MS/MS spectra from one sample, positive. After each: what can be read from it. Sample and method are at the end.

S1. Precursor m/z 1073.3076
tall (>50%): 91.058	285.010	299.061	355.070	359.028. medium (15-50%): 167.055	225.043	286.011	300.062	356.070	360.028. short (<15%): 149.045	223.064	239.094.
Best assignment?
Reads as siloxane background ion. Retention 12.3 min.

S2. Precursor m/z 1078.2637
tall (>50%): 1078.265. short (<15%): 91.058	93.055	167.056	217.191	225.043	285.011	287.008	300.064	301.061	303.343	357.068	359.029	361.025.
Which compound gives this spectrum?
Fragments with one fitting formula: 167.056 C6H7N4O2+, 93.055 C3H9O3+. Formula: undetermined. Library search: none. Retention 12.3 min.

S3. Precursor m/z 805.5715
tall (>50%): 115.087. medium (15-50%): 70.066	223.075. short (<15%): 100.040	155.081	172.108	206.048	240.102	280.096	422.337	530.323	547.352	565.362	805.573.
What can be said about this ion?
Fragments with one fitting formula: 115.087 C5H11N2O+, 70.066 C4H8N+. Often a marker: 70.066 (proline immonium); isomers are possible. Formula: undetermined. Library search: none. Retention 12.4 min.

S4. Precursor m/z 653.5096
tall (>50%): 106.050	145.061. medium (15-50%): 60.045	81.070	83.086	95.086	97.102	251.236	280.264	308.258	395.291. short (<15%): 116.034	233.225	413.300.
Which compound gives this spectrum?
[M+H]+ of C37H68N2O7; a weak lead is CCCCCC=CCCCCCCCC(=O)OC(CCCCCCCC)CCCCCCCC(=O)NCC(=O)NC(CO)C(=O)O or something close to it. Retention 12.4 min.
Candidates for C37H68N2O7 [M+H]+, with the chance of each: 0.30 CC(C)CCCCCCCC=CCCC(=O)OC(CCCCCCCCCCCC(C)C)CC(=O)NCC(=O)NC(CO)C(=O)O; 0.08 CCCCCC=CCCCCCCCC(=O)OC(CCCCCCCC)CCCCCCCC(=O)NCC(=O)NC(CO)C(=O)O; 0.62 other
Fragment ions: 60.045 C2H6NO+; 81.070 C6H9+; 83.086 C6H11+; 95.086 C7H11+; 97.102 C7H13+; 106.050 C3H8NO3+; 116.034 C4H6NO3+; 145.061 C5H9N2O3+; 280.264 C18H34NO+; 308.258 C19H34NO2+; 395.291 C22H39N2O4+

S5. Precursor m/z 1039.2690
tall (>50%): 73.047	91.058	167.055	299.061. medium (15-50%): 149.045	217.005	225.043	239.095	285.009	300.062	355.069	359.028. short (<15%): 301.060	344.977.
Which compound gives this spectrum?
Reads as siloxane background ion. Retention 12.6 min.

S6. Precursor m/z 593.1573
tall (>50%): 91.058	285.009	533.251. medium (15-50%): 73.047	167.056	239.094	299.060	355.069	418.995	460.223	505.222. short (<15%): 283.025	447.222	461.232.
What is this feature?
Reads as siloxane background ion. Retention 12.8 min.

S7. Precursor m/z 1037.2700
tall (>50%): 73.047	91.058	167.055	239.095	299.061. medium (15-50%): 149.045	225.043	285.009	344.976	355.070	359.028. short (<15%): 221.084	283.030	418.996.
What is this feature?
Reads as siloxane background ion. Retention 12.8 min.

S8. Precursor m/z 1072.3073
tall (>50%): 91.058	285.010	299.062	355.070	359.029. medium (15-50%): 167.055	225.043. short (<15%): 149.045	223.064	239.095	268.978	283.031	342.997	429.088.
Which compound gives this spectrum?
Reads as siloxane background ion. Retention 12.9 min.

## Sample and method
Organism: Nodularia sphaerocarpa PCC 7804
Mass spectrometer: Q Exactive HF
Study design: Twenty cyanobacterial strains were grown in shaking flasks to build reference metabolomes for microbeMASST. Supernatants were extracted by solid phase extraction and cell pellets with 80% methanol, so each strain is measured in two extract types.
Sample metadata: material: culture supernatant; extract: solid phase extraction; setting: shaking flask culture
Title: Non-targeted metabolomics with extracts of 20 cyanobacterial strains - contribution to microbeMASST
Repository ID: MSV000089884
